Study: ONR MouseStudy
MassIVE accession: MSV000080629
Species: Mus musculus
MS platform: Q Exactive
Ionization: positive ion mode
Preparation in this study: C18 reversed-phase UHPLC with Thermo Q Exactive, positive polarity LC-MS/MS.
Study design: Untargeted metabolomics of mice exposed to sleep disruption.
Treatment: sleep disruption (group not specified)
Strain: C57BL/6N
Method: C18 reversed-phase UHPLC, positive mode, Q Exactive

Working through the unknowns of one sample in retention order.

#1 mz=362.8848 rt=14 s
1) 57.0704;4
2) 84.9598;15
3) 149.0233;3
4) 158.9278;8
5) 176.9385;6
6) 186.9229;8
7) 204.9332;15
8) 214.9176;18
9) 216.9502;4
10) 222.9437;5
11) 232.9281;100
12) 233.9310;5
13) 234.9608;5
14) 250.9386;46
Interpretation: Likely inorganic or metal-containing ion. Confidence 0.80.

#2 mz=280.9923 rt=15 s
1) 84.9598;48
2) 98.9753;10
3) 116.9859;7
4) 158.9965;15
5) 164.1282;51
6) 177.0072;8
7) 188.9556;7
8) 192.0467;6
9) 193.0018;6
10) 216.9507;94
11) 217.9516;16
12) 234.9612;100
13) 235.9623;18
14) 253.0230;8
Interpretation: Likely inorganic or metal-containing ion. Confidence 0.80.

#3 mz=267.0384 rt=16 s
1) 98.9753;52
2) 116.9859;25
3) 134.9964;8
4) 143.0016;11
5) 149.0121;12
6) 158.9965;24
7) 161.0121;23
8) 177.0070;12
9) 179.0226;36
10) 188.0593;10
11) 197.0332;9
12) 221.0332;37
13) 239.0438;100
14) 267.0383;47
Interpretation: Likely metal adduct ion. Confidence 0.69.

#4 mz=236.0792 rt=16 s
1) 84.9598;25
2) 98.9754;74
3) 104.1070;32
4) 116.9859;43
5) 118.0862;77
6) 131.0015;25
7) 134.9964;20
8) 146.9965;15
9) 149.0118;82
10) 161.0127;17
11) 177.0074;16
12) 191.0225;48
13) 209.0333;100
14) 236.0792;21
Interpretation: Losses from the precursor: C2H7N to 191.0225. By mass alone: 118.0862 C5H12NO2+, 104.1070 C5H14NO+. Commonly read as 104.1070 (choline), though other structures fit.

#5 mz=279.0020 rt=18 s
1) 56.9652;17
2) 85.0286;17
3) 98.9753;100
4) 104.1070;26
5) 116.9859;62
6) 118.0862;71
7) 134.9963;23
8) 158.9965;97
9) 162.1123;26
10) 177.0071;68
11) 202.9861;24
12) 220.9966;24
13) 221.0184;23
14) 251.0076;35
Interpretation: Losses from the precursor: CO to 251.0076. By mass alone: 85.0286 C4H5O2+.

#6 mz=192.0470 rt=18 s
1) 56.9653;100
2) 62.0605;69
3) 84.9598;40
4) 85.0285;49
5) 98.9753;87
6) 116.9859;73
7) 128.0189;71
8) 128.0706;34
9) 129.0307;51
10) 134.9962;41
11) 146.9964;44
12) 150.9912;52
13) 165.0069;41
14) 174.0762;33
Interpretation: By mass alone: 62.0605 C2H8NO+.

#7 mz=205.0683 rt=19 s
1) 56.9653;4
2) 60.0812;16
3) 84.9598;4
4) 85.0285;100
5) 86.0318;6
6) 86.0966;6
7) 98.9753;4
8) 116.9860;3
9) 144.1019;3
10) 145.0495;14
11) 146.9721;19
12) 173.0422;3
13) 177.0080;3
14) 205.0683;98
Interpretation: [M+Na]+ of C6H14O6; probably Mannitol, OCC(O)C(O)C(O)C(O)CO or a near isomer. Class: Organooxygen compounds. Confidence 0.85.
Candidates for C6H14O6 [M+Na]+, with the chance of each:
  Mannitol, OCC(O)C(O)C(O)C(O)CO 85%
  none of these 15%
Assigned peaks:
  205.0683 precursor
  145.0495 C6H9O4+ loss of H5NaO2
  85.0285 C4H5O2+

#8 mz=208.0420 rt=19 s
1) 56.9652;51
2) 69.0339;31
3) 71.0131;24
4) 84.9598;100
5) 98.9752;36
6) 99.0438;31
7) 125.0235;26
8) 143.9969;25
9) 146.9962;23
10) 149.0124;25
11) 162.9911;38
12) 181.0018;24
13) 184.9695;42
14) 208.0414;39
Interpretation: By mass alone: 71.0131 C3H3O2+, 69.0339 C4H5O+.

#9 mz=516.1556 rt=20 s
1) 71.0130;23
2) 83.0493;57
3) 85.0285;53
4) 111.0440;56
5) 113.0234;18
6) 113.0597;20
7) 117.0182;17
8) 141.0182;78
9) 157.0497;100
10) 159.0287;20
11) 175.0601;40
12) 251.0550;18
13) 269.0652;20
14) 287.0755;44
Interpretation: Ion formula probably C18H30NO16+. Class: Organooxygen compounds. Confidence 0.57.
Candidates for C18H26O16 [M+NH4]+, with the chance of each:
  CC1OC(OC2C(C(=O)O)OC(O)C(O)C2O)C(OC2OC(C(=O)O)=CC(O)C2O)C(O)C1O 16%
  O=C(O)C1OC(OC2COC3C(OC4OC(C(=O)O)C(O)C(O)C4O)COC23)C(O)C(O)C1O 5%
  none of these 79%
Assigned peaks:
  287.0755 C12H15O8+
  269.0652 C12H13O7+
  251.0550 C12H11O6+
  175.0601 C7H11O5+
  159.0287 C6H7O5+
  157.0497 C7H9O4+
  141.0182 C6H5O4+
  117.0182 C4H5O4+
  113.0597 C6H9O2+
  113.0234 C5H5O3+
  111.0440 C6H7O2+
  85.0285 C4H5O2+
  83.0493 C5H7O+
  71.0130 C3H3O2+

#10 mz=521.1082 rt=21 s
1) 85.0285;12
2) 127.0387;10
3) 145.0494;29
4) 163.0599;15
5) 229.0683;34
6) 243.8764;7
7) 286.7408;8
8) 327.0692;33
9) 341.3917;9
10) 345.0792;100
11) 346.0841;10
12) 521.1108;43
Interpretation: Losses from the precursor: C6H8O6 to 345.0792. By mass alone: 85.0285 C4H5O2+. Tentative formulas, best first: C22H26NaO11S+ (83% of fragment height).

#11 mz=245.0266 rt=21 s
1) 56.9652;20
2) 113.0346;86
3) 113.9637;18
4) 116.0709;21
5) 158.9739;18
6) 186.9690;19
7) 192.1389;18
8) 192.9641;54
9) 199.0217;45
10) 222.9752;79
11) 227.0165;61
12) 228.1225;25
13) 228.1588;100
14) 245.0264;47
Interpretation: Losses from the precursor: H2O to 227.0165, CH2O2 to 199.0217.

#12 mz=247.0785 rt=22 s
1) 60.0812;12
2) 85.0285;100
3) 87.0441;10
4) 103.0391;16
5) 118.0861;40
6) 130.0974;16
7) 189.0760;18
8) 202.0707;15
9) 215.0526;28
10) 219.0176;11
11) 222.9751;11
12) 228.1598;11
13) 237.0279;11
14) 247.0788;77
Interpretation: Losses from the precursor: CH4O to 215.0526. By mass alone: 103.0391 C4H7O3+, 87.0441 C4H7O2+, 85.0285 C4H5O2+. Commonly read as 85.0285 (the acylcarnitine marker), though other structures fit.

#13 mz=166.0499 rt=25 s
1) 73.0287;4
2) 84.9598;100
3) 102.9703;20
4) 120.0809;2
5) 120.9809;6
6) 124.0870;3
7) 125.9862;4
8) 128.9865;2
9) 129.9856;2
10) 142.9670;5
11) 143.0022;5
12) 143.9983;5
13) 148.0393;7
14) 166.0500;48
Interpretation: Likely calcium adduct ion: CaC2H12N3O3+. Confidence 0.59.

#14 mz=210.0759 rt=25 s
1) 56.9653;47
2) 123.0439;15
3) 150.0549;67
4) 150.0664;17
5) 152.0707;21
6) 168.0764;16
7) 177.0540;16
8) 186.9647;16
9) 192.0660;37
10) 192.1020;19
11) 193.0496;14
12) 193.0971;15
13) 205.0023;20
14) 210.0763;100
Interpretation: C10H12NO4+; most likely C10H11NO4 as [M+H]+. No structure assigned.

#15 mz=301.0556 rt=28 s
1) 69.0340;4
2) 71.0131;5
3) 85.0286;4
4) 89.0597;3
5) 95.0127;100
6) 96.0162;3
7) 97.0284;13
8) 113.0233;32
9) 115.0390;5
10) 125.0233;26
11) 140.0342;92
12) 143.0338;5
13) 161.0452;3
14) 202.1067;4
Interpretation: Losses from the precursor: C6H8O6 to 125.0233. By mass alone: 140.0342 C6H6NO3+, 115.0390 C5H7O3+, 113.0233 C5H5O3+, 95.0127 C5H3O2+. Tentative formulas, best first: C9H15N2NaO6P+ (88% of fragment height).
